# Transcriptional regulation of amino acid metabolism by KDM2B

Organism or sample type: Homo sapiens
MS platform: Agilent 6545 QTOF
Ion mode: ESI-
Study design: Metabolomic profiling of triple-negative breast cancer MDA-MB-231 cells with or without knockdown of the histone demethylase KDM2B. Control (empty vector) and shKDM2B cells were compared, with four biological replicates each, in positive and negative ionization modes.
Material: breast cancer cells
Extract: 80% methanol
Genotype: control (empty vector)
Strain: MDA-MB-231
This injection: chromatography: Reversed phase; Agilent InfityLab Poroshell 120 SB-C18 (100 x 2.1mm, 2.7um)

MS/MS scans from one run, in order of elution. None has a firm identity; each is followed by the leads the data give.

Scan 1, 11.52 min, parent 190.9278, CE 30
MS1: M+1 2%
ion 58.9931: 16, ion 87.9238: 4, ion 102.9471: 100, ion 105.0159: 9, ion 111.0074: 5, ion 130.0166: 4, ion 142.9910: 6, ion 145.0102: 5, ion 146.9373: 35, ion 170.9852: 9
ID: Likely inorganic or metal-containing ion.

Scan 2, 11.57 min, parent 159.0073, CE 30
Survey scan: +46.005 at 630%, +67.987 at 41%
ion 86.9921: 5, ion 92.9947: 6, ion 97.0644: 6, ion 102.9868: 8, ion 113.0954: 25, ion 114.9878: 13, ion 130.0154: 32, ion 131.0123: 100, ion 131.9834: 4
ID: C9H3O3-; most likely C9H4O3 as [M-H]-. No structure assigned.

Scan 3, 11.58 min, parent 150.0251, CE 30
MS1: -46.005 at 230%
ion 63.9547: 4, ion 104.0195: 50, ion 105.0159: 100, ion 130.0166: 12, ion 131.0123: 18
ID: Losses from the precursor: HF to 130.0166, CH2O2 to 104.0195. Formula: undetermined. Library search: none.

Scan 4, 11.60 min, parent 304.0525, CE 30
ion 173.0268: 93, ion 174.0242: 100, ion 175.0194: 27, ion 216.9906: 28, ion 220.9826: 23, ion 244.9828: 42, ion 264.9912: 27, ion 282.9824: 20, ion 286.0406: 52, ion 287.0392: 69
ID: Losses from the precursor: H2O to 286.0406. Formula: undetermined. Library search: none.

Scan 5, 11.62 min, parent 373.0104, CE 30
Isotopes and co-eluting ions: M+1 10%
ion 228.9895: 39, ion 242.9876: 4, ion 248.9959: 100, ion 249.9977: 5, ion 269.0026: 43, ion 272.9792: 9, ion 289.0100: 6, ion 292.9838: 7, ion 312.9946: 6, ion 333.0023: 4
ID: Likely metal adduct ion.

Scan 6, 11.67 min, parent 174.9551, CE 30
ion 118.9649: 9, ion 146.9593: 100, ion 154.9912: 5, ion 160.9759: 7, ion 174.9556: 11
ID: Likely calcium adduct ion: CaC3H3O6-. A better scan would help confirm this.

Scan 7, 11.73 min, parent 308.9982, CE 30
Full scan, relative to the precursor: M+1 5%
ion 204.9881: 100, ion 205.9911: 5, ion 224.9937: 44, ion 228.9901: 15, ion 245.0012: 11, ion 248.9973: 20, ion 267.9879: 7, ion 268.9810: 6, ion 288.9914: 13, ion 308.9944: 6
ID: Best ion formula, uncertain: C7H5F7NaO4-. This ion alone may not settle the call.
Peaks: m/z 308.9944 precursor; m/z 224.9937 C6H3F5NaO2-

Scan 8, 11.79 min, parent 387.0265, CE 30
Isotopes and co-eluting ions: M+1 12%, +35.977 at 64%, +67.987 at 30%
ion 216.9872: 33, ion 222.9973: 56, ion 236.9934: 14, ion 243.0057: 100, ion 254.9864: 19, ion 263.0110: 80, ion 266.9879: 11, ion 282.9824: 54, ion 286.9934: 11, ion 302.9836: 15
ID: Formula candidates: C15H10F3N2O5S- 0.27. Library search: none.

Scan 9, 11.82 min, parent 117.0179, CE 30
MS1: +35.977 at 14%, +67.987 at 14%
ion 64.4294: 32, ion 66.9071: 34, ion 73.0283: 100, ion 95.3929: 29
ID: Likely inorganic or metal-containing ion. A better scan would help confirm this.

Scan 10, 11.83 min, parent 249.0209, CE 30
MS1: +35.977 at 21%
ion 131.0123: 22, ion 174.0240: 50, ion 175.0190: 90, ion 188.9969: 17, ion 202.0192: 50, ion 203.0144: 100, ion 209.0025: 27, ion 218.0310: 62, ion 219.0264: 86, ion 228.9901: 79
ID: Losses from the precursor: CH2O2 to 203.0144, C2H2O3 to 175.0190. Formula: undetermined. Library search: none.

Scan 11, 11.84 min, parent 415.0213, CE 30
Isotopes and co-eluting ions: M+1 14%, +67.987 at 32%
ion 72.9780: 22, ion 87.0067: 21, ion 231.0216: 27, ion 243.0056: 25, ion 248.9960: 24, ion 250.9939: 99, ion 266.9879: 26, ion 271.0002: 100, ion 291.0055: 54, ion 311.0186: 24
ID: Formula candidates: C16H10F3N2O6S- 0.15. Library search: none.

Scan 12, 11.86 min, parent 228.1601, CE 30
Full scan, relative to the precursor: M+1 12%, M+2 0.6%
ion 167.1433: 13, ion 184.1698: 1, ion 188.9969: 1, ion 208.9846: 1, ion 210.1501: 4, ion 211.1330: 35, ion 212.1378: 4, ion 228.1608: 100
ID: Formula candidates: C12H22NO3- 0.94. The first would be C12H23NO3 as [M-H]-. If C12H22NO3-: peaks explained: 211.1330 C12H19O3-, 167.1433 C11H19O-. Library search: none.

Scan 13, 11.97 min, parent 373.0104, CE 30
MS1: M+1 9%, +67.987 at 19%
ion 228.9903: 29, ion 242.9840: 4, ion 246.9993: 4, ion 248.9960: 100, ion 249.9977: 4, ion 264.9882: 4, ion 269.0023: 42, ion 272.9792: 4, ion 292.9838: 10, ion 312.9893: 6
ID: Likely metal adduct ion.

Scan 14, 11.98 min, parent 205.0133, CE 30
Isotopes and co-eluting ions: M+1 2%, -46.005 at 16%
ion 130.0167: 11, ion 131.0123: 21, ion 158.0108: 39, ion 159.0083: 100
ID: Best ion formula, uncertain: C10H5O5-. This ion alone may not settle the call.

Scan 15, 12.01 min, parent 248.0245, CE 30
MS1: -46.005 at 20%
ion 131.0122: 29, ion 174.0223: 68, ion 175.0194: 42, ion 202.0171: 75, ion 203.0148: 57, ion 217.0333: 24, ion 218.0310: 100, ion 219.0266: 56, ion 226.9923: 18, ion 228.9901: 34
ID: Losses from the precursor: CH2O2 to 202.0171, C2H2O3 to 174.0223. Formula: undetermined. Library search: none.
